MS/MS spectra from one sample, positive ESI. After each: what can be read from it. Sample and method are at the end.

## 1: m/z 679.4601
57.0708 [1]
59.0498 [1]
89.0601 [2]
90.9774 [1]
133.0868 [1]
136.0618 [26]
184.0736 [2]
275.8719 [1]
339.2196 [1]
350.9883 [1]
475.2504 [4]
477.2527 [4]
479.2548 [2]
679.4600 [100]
Composition C33H68NaO12+; not identified further. Another ion of the same compound would help confirm this. Retention time: 34.4 min.

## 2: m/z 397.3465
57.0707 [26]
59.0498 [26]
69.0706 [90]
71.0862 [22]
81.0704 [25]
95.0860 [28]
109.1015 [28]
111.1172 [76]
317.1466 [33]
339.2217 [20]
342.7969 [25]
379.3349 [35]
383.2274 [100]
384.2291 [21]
Ion C28H45O+, likely [M+H]+ of C28H44O; structure open. Confidence 0.73. Retention time: 34.6 min.
Possible structures for C28H44O [M+H]+ (probability): Ergosterol, CC(C)C(C)C=CC(C)C1CCC2C3=CC=C4CC(O)CCC4(C)C3CCC21C 0.07; C=C(CCC(C=O)C1CCC2C3=CCC4CCCCC4(C)C3CCC21C)C(C)C 0.06; Vitamin D2, C=C1CCC(O)CC1=CC=C1CCCC2(C)C1CCC2C(C)C=CC(C)C(C)C 0.05; not listed 0.82
Peak formulas, by exact mass: m/z 111.1172 C8H15+; m/z 109.1015 C8H13+; m/z 95.0860 C7H11+; m/z 81.0704 C6H9+; m/z 71.0862 C5H11+; m/z 69.0706 C5H9+; m/z 59.0498 C3H7O+; m/z 57.0707 C4H9+

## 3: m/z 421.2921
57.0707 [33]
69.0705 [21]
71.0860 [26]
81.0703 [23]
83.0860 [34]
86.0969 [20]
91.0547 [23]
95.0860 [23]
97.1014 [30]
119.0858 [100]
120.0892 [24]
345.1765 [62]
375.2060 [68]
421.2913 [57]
Low-mass fragments fit 119.0858 C9H11+, 97.1014 C7H13+, 95.0860 C7H11+, 91.0547 C7H7+, 86.0969 C5H12N+, 83.0860 C6H11+, 81.0703 C6H9+, 71.0860 C5H11+, 69.0705 C5H9+. Retention time: 34.4 min.

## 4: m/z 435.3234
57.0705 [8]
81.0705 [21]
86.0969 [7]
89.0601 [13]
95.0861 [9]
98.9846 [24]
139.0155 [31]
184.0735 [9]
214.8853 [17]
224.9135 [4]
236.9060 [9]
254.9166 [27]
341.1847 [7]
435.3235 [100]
Low-mass fragments fit 95.0861 C7H11+, 89.0601 C4H9O2+, 86.0969 C5H12N+, 81.0705 C6H9+, 57.0705 C4H9+. Retention time: 34.4 min.

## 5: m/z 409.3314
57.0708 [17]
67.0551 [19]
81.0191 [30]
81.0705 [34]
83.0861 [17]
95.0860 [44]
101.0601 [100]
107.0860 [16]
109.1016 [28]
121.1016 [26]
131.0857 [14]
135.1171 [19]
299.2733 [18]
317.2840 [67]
Ion C25H45O4+, likely [M+H]+ of C25H44O4; structure open. Confidence 0.88. Retention time: 34.6 min.
Peak formulas, by exact mass: m/z 317.2840 C22H37O+ loss of C3H8O3; m/z 299.2733 C22H35+ loss of C3H10O4; m/z 135.1171 C10H15+; m/z 131.0857 C10H11+; m/z 121.1016 C9H13+; m/z 109.1016 C8H13+; m/z 107.0860 C8H11+; m/z 101.0601 C5H9O2+; m/z 95.0860 C7H11+; m/z 83.0861 C6H11+; m/z 81.0705 C6H9+; m/z 81.0191 CH5O4+; m/z 67.0551 C5H7+; m/z 57.0708 C4H9+

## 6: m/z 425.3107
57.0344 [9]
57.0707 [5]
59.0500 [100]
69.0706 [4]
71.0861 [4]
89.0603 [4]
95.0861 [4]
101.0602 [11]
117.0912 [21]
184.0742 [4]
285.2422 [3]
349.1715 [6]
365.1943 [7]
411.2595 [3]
Tentatively PPG (7), CC(O)COC(C)COC(C)COC(C)COC(C)COC(C)COC(C)CO (C21H44O8, [M+H]+). Likely class: Organooxygen compounds. Confidence 0.69. Retention time: 34.3 min.
Possible structures for C21H44O8 [M+H]+ (probability): PPG (7), CC(O)COC(C)COC(C)COC(C)COC(C)COC(C)COC(C)CO 0.69; not listed 0.31
Peak formulas, by exact mass: m/z 117.0912 C6H13O2+; m/z 101.0602 C5H9O2+; m/z 89.0603 C4H9O2+; m/z 59.0500 C3H7O+; m/z 57.0707 C4H9+; m/z 57.0344 C3H5O+

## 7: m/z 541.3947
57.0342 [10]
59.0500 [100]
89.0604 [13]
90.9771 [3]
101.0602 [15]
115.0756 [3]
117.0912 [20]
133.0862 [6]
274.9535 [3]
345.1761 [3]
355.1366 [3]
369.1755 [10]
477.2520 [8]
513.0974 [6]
[M+H]+ of C27H56O10; probably PPG (9), CC(O)COC(C)COC(C)COC(C)COC(C)COC(C)COC(C)COC(C)COC(C)CO or a near isomer. Likely class: Organooxygen compounds. Confidence 0.75. Retention time: 34.4 min.
Possible structures for C27H56O10 [M+H]+ (probability): PPG (9), CC(O)COC(C)COC(C)COC(C)COC(C)COC(C)COC(C)COC(C)COC(C)CO 0.36; not listed 0.64
Peak formulas, by exact mass: m/z 133.0862 C6H13O3+; m/z 117.0912 C6H13O2+; m/z 101.0602 C5H9O2+; m/z 89.0604 C4H9O2+; m/z 59.0500 C3H7O+; m/z 57.0342 C3H5O+

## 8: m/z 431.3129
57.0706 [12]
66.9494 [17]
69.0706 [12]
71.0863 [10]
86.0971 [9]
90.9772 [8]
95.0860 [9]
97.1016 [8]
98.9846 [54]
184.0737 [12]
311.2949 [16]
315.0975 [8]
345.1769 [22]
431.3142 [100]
Low-mass fragments fit 97.1016 C7H13+, 95.0860 C7H11+, 86.0971 C5H12N+, 71.0863 C5H11+, 69.0706 C5H9+. Retention time: 34.3 min.

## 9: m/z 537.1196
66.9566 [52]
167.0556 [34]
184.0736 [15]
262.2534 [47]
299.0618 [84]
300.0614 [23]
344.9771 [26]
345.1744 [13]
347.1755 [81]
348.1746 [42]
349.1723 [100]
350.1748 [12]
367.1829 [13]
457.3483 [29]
Not annotated. Retention time: 34.4 min.

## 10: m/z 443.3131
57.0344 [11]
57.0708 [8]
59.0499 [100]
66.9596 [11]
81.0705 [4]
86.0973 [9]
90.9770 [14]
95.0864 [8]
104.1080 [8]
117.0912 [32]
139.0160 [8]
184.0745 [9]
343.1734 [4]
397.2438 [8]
Low-mass fragments fit 117.0912 C6H13O2+, 95.0864 C7H11+, 86.0973 C5H12N+. Retention time: 34.3 min.

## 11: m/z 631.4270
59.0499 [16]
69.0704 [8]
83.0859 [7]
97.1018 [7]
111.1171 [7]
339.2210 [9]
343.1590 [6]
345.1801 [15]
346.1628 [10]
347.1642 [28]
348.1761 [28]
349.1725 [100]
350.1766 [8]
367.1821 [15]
Low-mass fragments fit 111.1171 C8H15+, 97.1018 C7H13+, 83.0859 C6H11+, 69.0704 C5H9+, 59.0499 C3H7O+. Retention time: 34.4 min.

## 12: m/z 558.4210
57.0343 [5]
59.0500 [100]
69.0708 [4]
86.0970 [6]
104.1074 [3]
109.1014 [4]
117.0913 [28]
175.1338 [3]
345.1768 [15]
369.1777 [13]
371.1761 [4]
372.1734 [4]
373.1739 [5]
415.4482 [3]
Tentatively PPG (9), CC(O)COC(C)COC(C)COC(C)COC(C)COC(C)COC(C)COC(C)COC(C)CO (C27H56O10, [M+NH4]+). Confidence 0.56. Retention time: 34.6 min.
Possible structures for C27H56O10 [M+NH4]+ (probability): PPG (9), CC(O)COC(C)COC(C)COC(C)COC(C)COC(C)COC(C)COC(C)COC(C)CO 0.56; not listed 0.44
Peak formulas, by exact mass: m/z 345.1768 C13H29O10+; m/z 117.0913 C6H13O2+; m/z 59.0500 C3H7O+; m/z 57.0343 C3H5O+

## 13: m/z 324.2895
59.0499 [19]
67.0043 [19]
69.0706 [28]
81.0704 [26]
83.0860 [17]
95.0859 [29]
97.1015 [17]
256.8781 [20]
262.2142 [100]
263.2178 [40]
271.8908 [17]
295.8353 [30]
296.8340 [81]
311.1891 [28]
Tentative composition C20H38NO2+. Retention time: 34.3 min.

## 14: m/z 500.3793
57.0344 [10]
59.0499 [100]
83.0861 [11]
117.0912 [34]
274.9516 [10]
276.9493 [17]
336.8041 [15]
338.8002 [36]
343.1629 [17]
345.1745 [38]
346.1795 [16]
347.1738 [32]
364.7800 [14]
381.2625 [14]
[M+NH4]+ of C24H50O9: PPG (8), CC(O)COC(C)COC(C)COC(C)COC(C)COC(C)COC(C)COC(C)CO, or an isomer much like it. Some main peaks are unassigned, so the spectrum may be mixed. Retention time: 34.5 min.

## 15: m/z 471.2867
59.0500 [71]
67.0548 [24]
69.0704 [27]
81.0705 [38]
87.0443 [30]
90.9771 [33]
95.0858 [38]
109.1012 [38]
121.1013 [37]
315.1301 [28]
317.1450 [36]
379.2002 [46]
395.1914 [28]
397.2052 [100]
Low-mass fragments fit 121.1013 C9H13+, 109.1012 C8H13+, 95.0858 C7H11+, 87.0443 C4H7O2+, 81.0705 C6H9+, 69.0704 C5H9+, 67.0548 C5H7+. Retention time: 34.5 min.

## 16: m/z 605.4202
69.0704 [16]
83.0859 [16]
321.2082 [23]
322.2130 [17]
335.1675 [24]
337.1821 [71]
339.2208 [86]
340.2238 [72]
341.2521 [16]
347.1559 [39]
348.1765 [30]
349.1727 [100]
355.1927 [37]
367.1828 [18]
Low-mass fragments fit 83.0859 C6H11+, 69.0704 C5H9+. Retention time: 34.3 min.

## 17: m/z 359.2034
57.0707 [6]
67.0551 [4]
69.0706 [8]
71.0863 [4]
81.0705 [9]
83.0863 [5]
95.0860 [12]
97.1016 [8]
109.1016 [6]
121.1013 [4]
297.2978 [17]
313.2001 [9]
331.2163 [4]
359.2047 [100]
Losses from the precursor: CH2O2 to 313.2001. Low-mass fragments fit 121.1013 C9H13+, 109.1016 C8H13+, 97.1016 C7H13+, 95.0860 C7H11+, 83.0863 C6H11+, 81.0705 C6H9+, 71.0863 C5H11+, 69.0706 C5H9+. Retention time: 34.3 min.

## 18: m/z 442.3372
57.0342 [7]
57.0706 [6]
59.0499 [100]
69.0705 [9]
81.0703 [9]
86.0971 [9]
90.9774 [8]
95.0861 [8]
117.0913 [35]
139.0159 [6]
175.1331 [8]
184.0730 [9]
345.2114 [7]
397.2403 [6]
[M+NH4]+ of C21H44O8; probably PPG (7), CC(O)COC(C)COC(C)COC(C)COC(C)COC(C)COC(C)CO or a near isomer. Confidence 0.89. Retention time: 34.2 min.
Possible structures for C21H44O8 [M+NH4]+ (probability): PPG (7), CC(O)COC(C)COC(C)COC(C)COC(C)COC(C)COC(C)CO 0.32; CC(O)COCC(C)OCC(C)OCC(C)OCC(C)OCC(C)OCC(C)O 0.06; not listed 0.62
Peak formulas, by exact mass: m/z 175.1331 C9H19O3+; m/z 117.0913 C6H13O2+; m/z 95.0861 C7H11+; m/z 81.0703 C6H9+; m/z 69.0705 C5H9+; m/z 59.0499 C3H7O+; m/z 57.0706 C4H9+; m/z 57.0342 C3H5O+

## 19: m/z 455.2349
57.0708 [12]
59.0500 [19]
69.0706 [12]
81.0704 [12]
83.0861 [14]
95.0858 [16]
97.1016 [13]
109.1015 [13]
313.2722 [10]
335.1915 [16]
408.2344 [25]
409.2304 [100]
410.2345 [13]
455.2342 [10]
Losses from the precursor: CH2O2 to 409.2304. Low-mass fragments fit 109.1015 C8H13+, 97.1016 C7H13+, 95.0858 C7H11+, 83.0861 C6H11+, 81.0704 C6H9+, 69.0706 C5H9+. Retention time: 34.2 min.

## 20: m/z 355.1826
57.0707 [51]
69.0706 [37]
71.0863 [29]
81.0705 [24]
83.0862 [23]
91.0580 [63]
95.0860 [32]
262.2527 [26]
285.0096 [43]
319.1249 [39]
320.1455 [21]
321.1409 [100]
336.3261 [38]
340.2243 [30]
Losses from the precursor: H2O + NH3 to 320.1455. Low-mass fragments fit 95.0860 C7H11+, 83.0862 C6H11+, 81.0705 C6H9+, 71.0863 C5H11+, 69.0706 C5H9+. Retention time: 34.8 min.

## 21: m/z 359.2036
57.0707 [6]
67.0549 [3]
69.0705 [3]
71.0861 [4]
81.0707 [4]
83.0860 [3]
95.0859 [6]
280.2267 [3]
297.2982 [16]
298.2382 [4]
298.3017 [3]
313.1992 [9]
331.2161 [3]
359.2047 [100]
Tentative composition C16H32NaO7+. The call may need more than this one scan. Confidence 0.53. Retention time: 34.7 min.
Peak formulas, by exact mass: m/z 359.2047 precursor; m/z 313.1992 C15H30NaO5+ loss of CH2O2; m/z 95.0859 C7H11+; m/z 83.0860 C6H11+; m/z 81.0707 C6H9+; m/z 71.0861 C5H11+; m/z 69.0705 C5H9+; m/z 67.0549 C5H7+; m/z 57.0707 C4H9+

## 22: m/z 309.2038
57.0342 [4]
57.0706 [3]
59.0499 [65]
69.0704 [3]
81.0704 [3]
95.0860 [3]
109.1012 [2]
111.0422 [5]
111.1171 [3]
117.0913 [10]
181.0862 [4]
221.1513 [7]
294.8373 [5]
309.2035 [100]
Tentatively 2,2,4-Trimethyl-1,3-pentadienol diisobutyrate, CC(C)C(=O)OCC(C)(C)C(OC(=O)C(C)C)C(C)C (C16H30O4, [M+Na]+). Confidence 0.51. Retention time: 34.7 min.
Possible structures for C16H30O4 [M+Na]+ (probability): 2,2,4-Trimethyl-1,3-pentadienol diisobutyrate, CC(C)C(=O)OCC(C)(C)C(OC(=O)C(C)C)C(C)C 0.51; not listed 0.49
Peak formulas, by exact mass: m/z 309.2035 precursor; m/z 221.1513 C12H22NaO2+ loss of C4H8O2; m/z 117.0913 C6H13O2+ loss of C10H17NaO2; m/z 111.1171 C8H15+ loss of C8H15NaO4; m/z 111.0422 C4H8NaO2+ loss of C12H22O2; m/z 81.0704 C6H9+; m/z 69.0704 C5H9+; m/z 59.0499 C3H7O+; m/z 57.0706 C4H9+; m/z 57.0342 C3H5O+

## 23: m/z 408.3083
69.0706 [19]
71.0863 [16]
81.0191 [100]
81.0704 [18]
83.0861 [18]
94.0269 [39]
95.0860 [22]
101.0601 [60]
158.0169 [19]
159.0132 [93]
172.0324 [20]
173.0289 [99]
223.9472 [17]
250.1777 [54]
Low-mass fragments fit 101.0601 C5H9O2+, 95.0860 C7H11+, 83.0861 C6H11+, 81.0704 C6H9+, 71.0863 C5H11+, 69.0706 C5H9+. Retention time: 34.2 min.

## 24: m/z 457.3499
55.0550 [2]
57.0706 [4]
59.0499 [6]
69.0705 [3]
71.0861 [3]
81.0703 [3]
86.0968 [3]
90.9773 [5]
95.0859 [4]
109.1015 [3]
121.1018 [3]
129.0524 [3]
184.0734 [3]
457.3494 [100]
Low-mass fragments fit 121.1018 C9H13+, 109.1015 C8H13+, 95.0859 C7H11+, 86.0968 C5H12N+, 81.0703 C6H9+, 71.0861 C5H11+, 69.0705 C5H9+, 57.0706 C4H9+. Retention time: 34.2 min.

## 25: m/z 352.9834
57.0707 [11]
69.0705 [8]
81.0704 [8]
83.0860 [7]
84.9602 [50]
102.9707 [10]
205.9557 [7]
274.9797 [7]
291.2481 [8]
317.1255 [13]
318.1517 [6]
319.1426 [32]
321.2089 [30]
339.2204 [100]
Low-mass fragments fit 83.0860 C6H11+, 81.0704 C6H9+, 69.0705 C5H9+. Retention time: 34.5 min.

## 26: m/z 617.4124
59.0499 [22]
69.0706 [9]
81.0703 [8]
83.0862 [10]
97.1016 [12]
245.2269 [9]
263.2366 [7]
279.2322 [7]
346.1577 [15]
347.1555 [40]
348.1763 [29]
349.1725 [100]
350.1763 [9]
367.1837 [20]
Low-mass fragments fit 97.1016 C7H13+, 83.0862 C6H11+, 81.0703 C6H9+, 69.0706 C5H9+. Retention time: 34.2 min.

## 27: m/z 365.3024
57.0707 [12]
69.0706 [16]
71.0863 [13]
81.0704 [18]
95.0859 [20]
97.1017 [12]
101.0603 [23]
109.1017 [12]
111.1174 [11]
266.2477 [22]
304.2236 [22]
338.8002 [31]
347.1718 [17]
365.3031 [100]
Tentative composition C21H42NaO3+. Confidence 0.59. Retention time: 34.5 min.
Peak formulas, by exact mass: m/z 365.3031 precursor; m/z 111.1174 C8H15+; m/z 109.1017 C8H13+; m/z 101.0603 C5H9O2+; m/z 97.1017 C7H13+; m/z 95.0859 C7H11+; m/z 81.0704 C6H9+; m/z 71.0863 C5H11+; m/z 69.0706 C5H9+; m/z 57.0707 C4H9+

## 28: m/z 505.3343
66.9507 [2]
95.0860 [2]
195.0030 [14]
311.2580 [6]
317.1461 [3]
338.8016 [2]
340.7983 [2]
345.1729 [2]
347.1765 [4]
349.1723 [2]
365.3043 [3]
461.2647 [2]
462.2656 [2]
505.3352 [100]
Composition C24H50NaO9+; not identified further. Another ion of the same compound would help confirm this. Retention time: 34.5 min.

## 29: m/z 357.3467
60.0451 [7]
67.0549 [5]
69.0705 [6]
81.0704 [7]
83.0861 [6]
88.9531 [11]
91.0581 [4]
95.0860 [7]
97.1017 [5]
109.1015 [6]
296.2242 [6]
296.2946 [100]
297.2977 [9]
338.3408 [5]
Low-mass fragments fit 109.1015 C8H13+, 97.1017 C7H13+, 95.0860 C7H11+, 83.0861 C6H11+, 81.0704 C6H9+, 69.0705 C5H9+, 60.0451 C2H6NO+. Ranked ion formulas (unconfirmed): C21H45N2O2+ 0.31. Retention time: 34.2 min.

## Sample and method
Organism or sample type: Bathymodiolus azoricus
MS platform: Q Exactive
Preparation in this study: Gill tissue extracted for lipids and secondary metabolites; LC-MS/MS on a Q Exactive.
Study design: Gill tissue from different Bathymodiolus mussel species was extracted to profile lipids and secondary metabolites by LC-MS/MS. The design compares species, with several individuals per species.
Sample metadata: material: gill tissue
Dataset: Bathymodiolus comp
